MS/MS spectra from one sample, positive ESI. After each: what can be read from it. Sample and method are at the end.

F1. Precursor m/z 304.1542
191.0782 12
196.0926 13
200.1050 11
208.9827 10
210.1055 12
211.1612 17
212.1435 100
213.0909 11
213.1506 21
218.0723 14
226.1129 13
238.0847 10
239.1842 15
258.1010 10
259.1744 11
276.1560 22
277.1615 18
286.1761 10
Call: Ion formula C17H22NO4+; adduct and structure open. Elutes at 3.3 min.

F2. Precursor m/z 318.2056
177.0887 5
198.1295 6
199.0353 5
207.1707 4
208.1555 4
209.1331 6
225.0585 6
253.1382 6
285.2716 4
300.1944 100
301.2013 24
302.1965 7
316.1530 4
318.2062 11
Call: Best ion formula, uncertain: C19H28NO3+. Estimated probability 0.90. Elutes at 3.5 min.
Peaks:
  318.2062 C19H28NO3+ (precursor)
  300.1944 C19H26NO2+
  209.1331 C16H17+

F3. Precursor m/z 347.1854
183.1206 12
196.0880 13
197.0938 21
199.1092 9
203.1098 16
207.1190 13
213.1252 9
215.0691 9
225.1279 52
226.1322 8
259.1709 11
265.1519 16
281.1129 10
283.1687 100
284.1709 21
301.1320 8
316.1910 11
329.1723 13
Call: C20H27O5+; most likely C20H26O5 as [M+H]+. No structure assigned. Estimated probability 0.81. Elutes at 3.6 min.
Peaks:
  283.1687 C19H23O2+
  225.1279 C16H17O+
  215.0691 C13H11O3+
  196.0880 C14H12O+•

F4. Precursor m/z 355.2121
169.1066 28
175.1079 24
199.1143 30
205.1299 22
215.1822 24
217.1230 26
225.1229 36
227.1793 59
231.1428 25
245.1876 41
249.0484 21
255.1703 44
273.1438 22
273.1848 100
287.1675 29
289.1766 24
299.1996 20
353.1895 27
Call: Best ion formula, uncertain: C19H31O6+. This scan alone may not settle the call. Some main peaks are unassigned, so the spectrum may be mixed. Elutes at 3.8 min.

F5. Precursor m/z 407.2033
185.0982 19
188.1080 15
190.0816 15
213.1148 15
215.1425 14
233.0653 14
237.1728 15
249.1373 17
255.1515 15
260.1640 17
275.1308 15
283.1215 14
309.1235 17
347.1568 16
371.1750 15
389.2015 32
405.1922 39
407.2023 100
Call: Best ion formula, uncertain: C20H32NaO7+. Another ion of the same compound would help confirm this. Elutes at 3.8 min.

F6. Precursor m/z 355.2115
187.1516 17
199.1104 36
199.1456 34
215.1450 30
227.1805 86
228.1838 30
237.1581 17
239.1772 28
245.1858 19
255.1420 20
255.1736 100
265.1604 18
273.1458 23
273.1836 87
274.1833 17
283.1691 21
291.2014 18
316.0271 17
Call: Best ion formula, uncertain: C19H31O6+. Elutes at 4.0 min.

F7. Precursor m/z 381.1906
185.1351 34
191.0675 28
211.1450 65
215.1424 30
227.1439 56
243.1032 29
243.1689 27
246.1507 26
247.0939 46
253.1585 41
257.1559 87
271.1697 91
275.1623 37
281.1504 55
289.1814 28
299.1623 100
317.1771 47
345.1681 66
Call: C20H29O7+; most likely C20H28O7 as [M+H]+. No structure assigned. Elutes at 4.0 min.

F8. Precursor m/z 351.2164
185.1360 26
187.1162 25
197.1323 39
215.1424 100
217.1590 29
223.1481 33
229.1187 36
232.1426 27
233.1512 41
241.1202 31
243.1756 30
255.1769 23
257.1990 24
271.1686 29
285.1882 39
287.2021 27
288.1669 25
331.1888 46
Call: Ion formula C20H31O5+; adduct and structure open. Some main peaks are unassigned, so the spectrum may be mixed. Elutes at 4.0 min.

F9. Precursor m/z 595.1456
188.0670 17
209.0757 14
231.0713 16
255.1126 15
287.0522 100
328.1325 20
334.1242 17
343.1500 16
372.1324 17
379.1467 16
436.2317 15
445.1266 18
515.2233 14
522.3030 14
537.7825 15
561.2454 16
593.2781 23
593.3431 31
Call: Ion formula C30H27O13+; adduct and structure open. This scan alone may not settle the call. Elutes at 4.1 min.

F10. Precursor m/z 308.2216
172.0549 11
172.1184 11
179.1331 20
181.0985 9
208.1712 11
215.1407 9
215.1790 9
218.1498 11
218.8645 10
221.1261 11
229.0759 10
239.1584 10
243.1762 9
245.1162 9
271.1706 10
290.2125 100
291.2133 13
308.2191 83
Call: Ranked ion formulas (unconfirmed): C18H30NO3+ 0.66. If right, neutral C18H29NO3, [M+H]+. Assuming C18H30NO3+: assigned ions: 290.2125 C18H28NO2+, 215.1790 C16H23+. Elutes at 4.2 min.

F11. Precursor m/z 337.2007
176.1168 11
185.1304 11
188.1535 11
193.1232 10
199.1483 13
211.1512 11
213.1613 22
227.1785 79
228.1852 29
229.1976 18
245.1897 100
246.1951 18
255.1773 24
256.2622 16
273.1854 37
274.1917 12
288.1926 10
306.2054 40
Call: Best ion formula, uncertain: C19H29O5+. Elutes at 4.2 min.

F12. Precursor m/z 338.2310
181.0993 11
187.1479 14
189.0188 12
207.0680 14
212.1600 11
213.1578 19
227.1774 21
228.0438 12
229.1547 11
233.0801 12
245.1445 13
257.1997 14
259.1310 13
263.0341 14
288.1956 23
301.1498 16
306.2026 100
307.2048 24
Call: Best ion formula, uncertain: C19H32NO4+. This scan alone may not settle the call. Some main peaks are unassigned, so the spectrum may be mixed. Elutes at 4.3 min.

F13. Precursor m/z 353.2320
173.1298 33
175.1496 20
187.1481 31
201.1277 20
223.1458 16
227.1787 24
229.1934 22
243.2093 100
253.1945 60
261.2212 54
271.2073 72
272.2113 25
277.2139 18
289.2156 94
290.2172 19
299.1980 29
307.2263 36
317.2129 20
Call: Best ion formula, uncertain: C20H33O5+. This scan alone may not settle the call. Estimated probability 0.79. Elutes at 4.3 min.
Peaks:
  307.2263 C19H31O3+
  289.2156 C19H29O2+
  261.2212 C18H29O+
  253.1945 C19H25+
  243.2093 C18H27+
  227.1787 C17H23+
  187.1481 C14H19+

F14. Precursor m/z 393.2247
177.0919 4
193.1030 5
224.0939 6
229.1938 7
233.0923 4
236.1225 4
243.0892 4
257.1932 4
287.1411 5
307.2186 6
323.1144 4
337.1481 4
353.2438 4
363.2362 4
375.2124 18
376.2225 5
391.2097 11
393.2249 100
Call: Tentatively 6-keto-PGF1a, CCCCCC(O)C=CC1C(O)CC(O)C1CC(=O)CCCCC(=O)O (C20H34O6, [M+Na]+). Elutes at 4.3 min.

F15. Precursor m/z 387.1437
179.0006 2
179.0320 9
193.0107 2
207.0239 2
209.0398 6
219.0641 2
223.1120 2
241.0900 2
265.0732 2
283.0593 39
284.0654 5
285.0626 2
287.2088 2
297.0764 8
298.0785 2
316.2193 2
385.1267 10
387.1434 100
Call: C21H23O7+; most likely C21H22O7 as [M+H]+. No structure assigned. Estimated probability 0.72. Elutes at 4.5 min.
Peaks:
  387.1434 C21H23O7+ (precursor)
  297.0764 C17H13O5+
  283.0593 C16H11O5+
  223.1120 C16H15O+
  219.0641 C12H11O4+

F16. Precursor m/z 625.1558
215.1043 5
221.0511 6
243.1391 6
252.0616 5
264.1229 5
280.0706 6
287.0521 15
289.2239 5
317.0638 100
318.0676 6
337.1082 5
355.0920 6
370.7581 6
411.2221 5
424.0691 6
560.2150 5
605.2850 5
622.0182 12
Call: Ion formula C31H29O14+; adduct and structure open. This scan alone may not settle the call. Estimated probability 0.93. Elutes at 4.5 min.
Peaks:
  337.1082 C20H17O5+
  317.0638 C16H13O7+

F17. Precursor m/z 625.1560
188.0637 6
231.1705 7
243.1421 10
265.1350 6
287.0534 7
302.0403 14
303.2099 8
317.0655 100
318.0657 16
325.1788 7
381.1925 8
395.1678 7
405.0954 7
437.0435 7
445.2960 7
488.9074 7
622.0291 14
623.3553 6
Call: Best ion formula, uncertain: C31H29O14+. Estimated probability 0.59. Elutes at 4.5 min.
Peaks:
  405.0954 C23H17O7+
  317.0655 C16H13O7+
  287.0534 C15H11O6+

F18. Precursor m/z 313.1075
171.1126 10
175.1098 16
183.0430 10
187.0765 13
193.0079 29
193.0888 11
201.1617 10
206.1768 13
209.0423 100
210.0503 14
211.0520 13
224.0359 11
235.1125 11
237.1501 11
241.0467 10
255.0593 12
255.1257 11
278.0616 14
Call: Ion formula C18H17O5+; adduct and structure open. This scan alone may not settle the call. Some main peaks are unassigned, so the spectrum may be mixed. Elutes at 4.5 min.

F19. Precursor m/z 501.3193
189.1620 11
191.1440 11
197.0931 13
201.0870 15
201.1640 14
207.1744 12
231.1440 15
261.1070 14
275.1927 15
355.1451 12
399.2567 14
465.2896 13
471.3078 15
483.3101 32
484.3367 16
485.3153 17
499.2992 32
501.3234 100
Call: Best ion formula, uncertain: C30H45O6+. This scan alone may not settle the call. Elutes at 4.5 min.

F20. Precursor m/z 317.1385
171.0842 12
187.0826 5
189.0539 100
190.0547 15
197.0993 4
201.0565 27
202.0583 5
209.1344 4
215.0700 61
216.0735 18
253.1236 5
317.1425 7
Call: C18H21O5+; most likely C18H20O5 as [M+H]+. No structure assigned. This scan alone may not settle the call. Estimated probability 0.75. Elutes at 4.5 min.
Peaks:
  215.0700 C13H11O3+
  189.0539 C11H9O3+
Candidates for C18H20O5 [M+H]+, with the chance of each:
  CC(=O)OC(CC=C(C)C)c1coc(-c2cc(O)ccc2O)c1: 0.11
  something else: 0.89

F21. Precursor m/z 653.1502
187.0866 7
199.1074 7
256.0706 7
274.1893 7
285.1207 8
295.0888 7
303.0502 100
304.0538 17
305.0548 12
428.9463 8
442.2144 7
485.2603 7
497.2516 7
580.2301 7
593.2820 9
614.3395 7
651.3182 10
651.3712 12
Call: Best ion formula, uncertain: C32H29O15+. This scan alone may not settle the call. Estimated probability 0.76. Elutes at 4.6 min.
Peaks:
  303.0502 C15H11O7+

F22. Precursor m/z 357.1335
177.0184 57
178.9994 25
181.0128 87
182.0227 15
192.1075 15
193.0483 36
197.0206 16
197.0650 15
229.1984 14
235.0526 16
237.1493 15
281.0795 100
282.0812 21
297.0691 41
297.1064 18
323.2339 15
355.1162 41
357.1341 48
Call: Best ion formula, uncertain: C20H21O6+. Elutes at 4.8 min.

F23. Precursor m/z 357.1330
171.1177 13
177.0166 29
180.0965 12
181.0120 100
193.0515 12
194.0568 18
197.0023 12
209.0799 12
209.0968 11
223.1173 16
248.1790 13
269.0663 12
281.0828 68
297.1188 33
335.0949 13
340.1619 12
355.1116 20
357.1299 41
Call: Best ion formula, uncertain: C20H21O6+. Elutes at 4.8 min.

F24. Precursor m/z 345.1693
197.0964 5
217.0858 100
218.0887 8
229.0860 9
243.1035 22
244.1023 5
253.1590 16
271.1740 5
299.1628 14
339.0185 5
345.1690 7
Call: Ion formula C20H25O5+; adduct and structure open. This scan alone may not settle the call. Estimated probability 0.94. Elutes at 4.8 min.
Peaks:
  345.1690 C20H25O5+ (precursor)
  299.1628 C19H23O3+
  253.1590 C18H21O+
  229.0860 C14H13O3+
  217.0858 C13H13O3+
  197.0964 C14H13O+

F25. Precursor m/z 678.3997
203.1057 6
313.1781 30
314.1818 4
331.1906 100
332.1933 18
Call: [2M+NH4]+ of C20H26O4; a weak lead is 15-Hydroxy-7-oxodehydroabietic acid, CC(C)(O)c1ccc2c(c1)C(=O)CC1C(C)(C(=O)O)CCCC21C or something close to it. Another ion of the same compound would help confirm this. Estimated probability 0.60. Elutes at 4.9 min.
Peaks:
  331.1906 C20H27O4+
  313.1781 C20H25O3+
  203.1057 C13H15O2+

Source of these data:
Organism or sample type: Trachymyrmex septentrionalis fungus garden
Acquired on: maXis
Study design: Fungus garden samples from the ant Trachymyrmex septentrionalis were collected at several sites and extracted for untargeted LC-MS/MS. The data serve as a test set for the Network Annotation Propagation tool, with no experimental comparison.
Method: C18 reversed phase, ESI, maXis Q-TOF
Extract: dichloromethane/methanol
Material: fungus garden
Title: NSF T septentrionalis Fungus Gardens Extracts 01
